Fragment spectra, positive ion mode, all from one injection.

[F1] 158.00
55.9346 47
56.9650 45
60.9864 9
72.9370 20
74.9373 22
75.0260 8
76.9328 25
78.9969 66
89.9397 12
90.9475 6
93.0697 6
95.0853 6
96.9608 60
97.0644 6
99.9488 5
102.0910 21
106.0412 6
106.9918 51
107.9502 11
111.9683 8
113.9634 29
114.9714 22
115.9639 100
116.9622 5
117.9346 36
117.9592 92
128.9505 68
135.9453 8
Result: Reads as inorganic or metal-containing ion. Eluted at 14.6 min.

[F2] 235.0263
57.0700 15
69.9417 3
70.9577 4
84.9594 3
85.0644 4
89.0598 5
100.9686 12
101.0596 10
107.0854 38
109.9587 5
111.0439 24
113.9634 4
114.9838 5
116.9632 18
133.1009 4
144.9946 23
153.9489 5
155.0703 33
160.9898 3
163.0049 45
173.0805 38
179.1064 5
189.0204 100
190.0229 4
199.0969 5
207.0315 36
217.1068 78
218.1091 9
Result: Likely iron adduct ion: FeC7H15O5+. This scan alone may not settle the call. Eluted at 14.6 min.

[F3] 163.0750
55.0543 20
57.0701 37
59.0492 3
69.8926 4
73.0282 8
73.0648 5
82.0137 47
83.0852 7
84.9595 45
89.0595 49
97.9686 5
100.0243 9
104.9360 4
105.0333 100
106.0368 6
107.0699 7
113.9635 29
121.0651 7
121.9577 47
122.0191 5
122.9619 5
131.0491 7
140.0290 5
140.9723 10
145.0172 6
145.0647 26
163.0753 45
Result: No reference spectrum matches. Formula: undetermined. Small ions: 83.0852 C6H11+, 57.0701 C4H9+, 55.0543 C4H7+. Eluted at 14.7 min.

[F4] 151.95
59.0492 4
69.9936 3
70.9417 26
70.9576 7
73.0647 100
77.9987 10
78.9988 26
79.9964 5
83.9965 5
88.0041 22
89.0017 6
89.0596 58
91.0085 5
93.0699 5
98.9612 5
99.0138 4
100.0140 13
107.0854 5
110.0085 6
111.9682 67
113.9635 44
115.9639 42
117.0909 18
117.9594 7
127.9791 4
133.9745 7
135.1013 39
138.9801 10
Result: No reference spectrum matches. Formula: undetermined. Eluted at 14.7 min.

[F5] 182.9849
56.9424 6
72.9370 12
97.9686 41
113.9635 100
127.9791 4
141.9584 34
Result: Reads as inorganic or metal-containing ion. Eluted at 14.7 min.

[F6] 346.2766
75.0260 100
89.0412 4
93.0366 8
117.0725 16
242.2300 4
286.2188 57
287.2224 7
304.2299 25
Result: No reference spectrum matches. Formula: undetermined. Eluted at 14.7 min.

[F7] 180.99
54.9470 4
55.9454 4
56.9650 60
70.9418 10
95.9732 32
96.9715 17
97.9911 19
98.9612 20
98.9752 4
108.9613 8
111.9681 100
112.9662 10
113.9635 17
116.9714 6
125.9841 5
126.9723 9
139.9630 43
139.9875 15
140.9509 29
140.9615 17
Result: Reads as inorganic or metal-containing ion. Eluted at 14.7 min.

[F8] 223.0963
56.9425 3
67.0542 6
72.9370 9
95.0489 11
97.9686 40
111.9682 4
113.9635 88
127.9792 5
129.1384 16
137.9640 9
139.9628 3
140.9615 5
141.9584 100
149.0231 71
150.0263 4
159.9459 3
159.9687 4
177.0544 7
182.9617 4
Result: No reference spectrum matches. Formula: undetermined. Small ions: 67.0542 C5H7+. Eluted at 14.7 min.

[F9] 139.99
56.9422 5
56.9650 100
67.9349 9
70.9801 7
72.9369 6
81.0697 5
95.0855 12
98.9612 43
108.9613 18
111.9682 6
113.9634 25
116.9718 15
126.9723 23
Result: Reads as inorganic or metal-containing ion. Eluted at 14.7 min.

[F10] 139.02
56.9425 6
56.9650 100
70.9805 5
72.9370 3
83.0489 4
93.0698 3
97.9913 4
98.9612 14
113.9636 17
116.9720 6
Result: Reads as inorganic or metal-containing ion. Eluted at 14.7 min.

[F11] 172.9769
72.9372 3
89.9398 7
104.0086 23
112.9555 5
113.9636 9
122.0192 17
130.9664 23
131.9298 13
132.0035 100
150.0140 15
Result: Reads as inorganic or metal-containing ion. Eluted at 14.8 min.

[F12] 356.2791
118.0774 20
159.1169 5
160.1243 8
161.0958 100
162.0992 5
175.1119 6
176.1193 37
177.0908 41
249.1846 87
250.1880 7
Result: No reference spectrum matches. Formula: undetermined. Eluted at 14.8 min.

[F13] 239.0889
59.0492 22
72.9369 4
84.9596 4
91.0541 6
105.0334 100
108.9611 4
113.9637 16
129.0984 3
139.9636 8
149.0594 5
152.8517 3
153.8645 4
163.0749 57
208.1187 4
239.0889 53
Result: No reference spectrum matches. Formula: undetermined. Small ions: 59.0492 C3H7O+. Eluted at 14.8 min.

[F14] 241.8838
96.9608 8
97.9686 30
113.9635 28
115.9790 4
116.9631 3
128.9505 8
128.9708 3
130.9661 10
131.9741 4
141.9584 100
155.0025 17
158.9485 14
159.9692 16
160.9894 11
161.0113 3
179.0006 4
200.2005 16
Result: Reads as inorganic or metal-containing ion. Eluted at 14.8 min.

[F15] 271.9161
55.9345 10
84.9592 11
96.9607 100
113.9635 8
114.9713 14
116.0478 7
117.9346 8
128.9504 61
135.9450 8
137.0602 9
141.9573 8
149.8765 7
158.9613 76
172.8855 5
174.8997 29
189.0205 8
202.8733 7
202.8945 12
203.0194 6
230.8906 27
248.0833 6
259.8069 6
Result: Reads as inorganic or metal-containing ion. Eluted at 14.8 min.

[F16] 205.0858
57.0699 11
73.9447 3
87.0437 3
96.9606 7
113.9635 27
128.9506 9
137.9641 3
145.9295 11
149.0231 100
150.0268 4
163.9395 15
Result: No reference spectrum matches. Formula: undetermined. Small ions: 57.0699 C4H9+. Eluted at 14.8 min.

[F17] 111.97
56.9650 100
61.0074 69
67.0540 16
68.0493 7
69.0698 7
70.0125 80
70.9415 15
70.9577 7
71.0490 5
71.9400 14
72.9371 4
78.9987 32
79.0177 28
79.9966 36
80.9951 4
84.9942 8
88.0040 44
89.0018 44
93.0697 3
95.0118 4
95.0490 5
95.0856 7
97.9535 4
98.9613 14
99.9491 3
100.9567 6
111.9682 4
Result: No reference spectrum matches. Formula: undetermined. Eluted at 14.8 min.

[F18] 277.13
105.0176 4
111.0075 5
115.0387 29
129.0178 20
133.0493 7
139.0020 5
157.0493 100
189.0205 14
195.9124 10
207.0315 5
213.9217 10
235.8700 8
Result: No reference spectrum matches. Formula: undetermined. Small ions: 115.0387 C5H7O3+. Eluted at 14.8 min.

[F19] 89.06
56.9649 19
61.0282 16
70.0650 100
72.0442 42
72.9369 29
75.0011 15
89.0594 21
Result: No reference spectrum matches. Formula: undetermined. Small ions: 61.0282 C2H5O2+. Eluted at 14.8 min.

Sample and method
Listed for the study as a whole: Bacteria, Fungi
Acquired on: Q Exactive Plus
Material: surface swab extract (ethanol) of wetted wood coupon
Extract: ethanol swab extract
Method: reverse phase LC-MS/MS, Q Exactive Plus
Study: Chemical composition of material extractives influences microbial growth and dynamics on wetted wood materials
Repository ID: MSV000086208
